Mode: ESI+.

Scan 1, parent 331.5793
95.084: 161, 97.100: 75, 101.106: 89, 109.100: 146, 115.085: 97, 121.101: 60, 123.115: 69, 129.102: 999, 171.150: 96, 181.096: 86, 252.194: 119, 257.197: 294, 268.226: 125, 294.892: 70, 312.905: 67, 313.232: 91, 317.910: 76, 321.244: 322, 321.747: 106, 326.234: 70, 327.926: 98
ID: By mass alone: 121.101 C9H13+, 115.085 C5H11N2O+, 101.106 C5H13N2+, 97.100 C7H13+. It comes off at 6.4 min.

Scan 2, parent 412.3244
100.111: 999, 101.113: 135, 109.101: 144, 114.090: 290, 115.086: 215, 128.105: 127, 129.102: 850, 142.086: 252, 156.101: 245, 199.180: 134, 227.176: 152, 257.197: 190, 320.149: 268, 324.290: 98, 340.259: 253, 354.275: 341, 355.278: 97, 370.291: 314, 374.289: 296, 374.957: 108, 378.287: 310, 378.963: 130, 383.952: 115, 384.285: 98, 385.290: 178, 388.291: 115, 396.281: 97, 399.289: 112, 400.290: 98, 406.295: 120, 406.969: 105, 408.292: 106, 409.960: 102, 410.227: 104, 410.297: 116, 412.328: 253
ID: By mass alone: 115.086 C5H11N2O+, 100.111 C6H14N+. Ranked ion formulas (unconfirmed): C21H42N5O3+, score 0.09. It comes off at 6.4 min.

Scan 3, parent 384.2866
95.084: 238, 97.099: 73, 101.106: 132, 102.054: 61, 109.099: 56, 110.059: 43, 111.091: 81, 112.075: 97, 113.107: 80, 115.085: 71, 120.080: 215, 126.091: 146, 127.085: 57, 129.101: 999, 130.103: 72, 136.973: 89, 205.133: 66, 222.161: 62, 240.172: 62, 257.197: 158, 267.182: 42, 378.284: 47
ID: By mass alone: 115.085 C5H11N2O+, 113.107 C6H13N2+, 102.054 C4H8NO2+, 101.106 C5H13N2+, 97.099 C7H13+. It comes off at 6.5 min.

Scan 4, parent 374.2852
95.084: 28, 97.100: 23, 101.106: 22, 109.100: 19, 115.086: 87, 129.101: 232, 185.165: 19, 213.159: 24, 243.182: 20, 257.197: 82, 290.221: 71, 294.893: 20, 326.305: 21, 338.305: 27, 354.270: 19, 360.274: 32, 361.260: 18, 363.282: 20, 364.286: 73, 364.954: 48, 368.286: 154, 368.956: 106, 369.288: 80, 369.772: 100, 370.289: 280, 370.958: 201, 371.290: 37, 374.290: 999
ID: By mass alone: 115.086 C5H11N2O+, 101.106 C5H13N2+, 97.100 C7H13+. It comes off at 6.3 min.

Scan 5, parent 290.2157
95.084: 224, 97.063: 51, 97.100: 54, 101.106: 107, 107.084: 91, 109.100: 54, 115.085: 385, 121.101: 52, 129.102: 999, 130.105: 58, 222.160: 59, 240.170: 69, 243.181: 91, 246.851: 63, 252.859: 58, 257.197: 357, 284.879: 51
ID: By mass alone: 115.085 C5H11N2O+, 101.106 C5H13N2+, 97.100 C7H13+. It comes off at 6.4 min.

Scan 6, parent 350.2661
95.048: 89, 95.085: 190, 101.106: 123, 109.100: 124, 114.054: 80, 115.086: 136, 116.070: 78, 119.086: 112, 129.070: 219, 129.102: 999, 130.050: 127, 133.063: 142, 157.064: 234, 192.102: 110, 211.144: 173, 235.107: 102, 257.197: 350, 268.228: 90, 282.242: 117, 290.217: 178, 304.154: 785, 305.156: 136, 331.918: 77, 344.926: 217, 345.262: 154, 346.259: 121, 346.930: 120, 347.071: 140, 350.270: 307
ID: By mass alone: 116.070 C5H10NO2+, 115.086 C5H11N2O+, 101.106 C5H13N2+. It comes off at 6.4 min.

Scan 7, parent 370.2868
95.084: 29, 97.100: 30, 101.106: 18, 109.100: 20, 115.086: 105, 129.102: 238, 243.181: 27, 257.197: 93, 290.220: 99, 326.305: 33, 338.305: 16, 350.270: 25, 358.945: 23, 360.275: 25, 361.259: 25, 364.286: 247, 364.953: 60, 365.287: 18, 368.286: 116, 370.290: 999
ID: By mass alone: 115.086 C5H11N2O+, 101.106 C5H13N2+, 97.100 C7H13+. It comes off at 6.4 min.

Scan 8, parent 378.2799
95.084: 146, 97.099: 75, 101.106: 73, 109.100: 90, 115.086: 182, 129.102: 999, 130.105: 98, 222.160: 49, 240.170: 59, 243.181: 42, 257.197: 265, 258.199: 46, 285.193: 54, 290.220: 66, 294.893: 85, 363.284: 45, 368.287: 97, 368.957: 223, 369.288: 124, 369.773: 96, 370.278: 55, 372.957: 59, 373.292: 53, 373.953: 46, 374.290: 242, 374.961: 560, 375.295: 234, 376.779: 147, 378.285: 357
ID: By mass alone: 115.086 C5H11N2O+, 101.106 C5H13N2+, 97.099 C7H13+. It comes off at 6.4 min.

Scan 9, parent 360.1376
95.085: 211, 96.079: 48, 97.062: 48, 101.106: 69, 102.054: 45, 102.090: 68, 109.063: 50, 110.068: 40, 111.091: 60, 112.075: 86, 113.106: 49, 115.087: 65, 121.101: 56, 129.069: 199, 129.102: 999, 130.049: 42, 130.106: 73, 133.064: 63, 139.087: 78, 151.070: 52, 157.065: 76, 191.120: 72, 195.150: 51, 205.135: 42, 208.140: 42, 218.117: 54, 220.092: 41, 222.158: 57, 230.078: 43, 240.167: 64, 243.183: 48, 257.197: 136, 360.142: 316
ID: By mass alone: 121.101 C9H13+, 115.087 C5H11N2O+, 101.106 C5H13N2+. Ranked ion formulas (unconfirmed): C14H22N3O8+, score 0.25. It comes off at 6.5 min.

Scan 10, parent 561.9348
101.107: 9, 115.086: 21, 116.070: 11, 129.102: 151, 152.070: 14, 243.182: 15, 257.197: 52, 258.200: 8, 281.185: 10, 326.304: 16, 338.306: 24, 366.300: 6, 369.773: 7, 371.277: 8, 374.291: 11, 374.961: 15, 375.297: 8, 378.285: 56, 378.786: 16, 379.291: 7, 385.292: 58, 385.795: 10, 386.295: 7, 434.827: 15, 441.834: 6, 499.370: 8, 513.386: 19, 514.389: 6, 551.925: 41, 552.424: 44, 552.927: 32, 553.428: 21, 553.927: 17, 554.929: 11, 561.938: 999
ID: By mass alone: 116.070 C5H10NO2+, 115.086 C5H11N2O+, 101.107 C5H13N2+. It comes off at 6.3 min.

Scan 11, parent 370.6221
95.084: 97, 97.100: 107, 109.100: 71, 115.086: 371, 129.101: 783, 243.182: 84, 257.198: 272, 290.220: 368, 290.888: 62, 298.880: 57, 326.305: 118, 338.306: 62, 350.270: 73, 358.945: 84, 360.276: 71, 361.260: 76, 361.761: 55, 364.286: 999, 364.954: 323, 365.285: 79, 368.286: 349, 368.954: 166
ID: By mass alone: 115.086 C5H11N2O+, 97.100 C7H13+. It comes off at 6.4 min.

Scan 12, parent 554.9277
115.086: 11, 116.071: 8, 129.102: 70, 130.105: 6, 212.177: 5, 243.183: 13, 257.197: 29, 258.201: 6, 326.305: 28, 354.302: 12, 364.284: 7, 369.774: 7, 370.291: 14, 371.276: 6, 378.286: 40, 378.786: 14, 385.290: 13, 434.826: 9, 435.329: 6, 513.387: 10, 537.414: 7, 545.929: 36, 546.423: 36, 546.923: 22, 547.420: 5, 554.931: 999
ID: By mass alone: 116.071 C5H10NO2+, 115.086 C5H11N2O+. It comes off at 6.4 min.

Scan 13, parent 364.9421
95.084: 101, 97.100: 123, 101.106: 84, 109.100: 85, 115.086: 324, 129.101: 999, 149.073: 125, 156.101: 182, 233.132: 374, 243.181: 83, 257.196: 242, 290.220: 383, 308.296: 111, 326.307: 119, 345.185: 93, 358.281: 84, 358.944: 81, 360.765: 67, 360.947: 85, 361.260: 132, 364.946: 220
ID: By mass alone: 115.086 C5H11N2O+, 101.106 C5H13N2+, 97.100 C7H13+. It comes off at 6.3 min.

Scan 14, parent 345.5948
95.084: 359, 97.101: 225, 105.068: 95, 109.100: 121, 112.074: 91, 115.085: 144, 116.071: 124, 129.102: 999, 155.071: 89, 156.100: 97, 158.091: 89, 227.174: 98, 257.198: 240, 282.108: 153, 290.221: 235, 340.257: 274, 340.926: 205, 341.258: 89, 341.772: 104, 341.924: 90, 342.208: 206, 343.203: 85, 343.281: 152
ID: By mass alone: 116.071 C5H10NO2+, 115.085 C5H11N2O+, 97.101 C7H13+. It comes off at 6.4 min.

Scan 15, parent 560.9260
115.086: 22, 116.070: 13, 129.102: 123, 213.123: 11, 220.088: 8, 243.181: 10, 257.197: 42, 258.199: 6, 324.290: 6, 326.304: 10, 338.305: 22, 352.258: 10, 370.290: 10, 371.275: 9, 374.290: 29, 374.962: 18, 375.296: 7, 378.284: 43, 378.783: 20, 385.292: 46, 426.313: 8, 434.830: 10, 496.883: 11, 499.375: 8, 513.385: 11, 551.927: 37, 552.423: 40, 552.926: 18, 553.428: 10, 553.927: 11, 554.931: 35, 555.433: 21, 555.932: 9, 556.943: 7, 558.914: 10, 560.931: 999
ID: By mass alone: 116.070 C5H10NO2+, 115.086 C5H11N2O+. It comes off at 6.4 min.

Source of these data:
Organism: Photorhabdus or Xenorhabdus
Mass spectrometer: impact
Study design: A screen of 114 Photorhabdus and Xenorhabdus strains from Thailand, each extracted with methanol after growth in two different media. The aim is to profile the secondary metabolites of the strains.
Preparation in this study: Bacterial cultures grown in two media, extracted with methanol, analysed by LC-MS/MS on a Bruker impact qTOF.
Method: Bruker impact qTOF LC-MS/MS
Material: bacterial culture extract
Extract: methanol
Title: PhotoXeno Thai screen
Tags: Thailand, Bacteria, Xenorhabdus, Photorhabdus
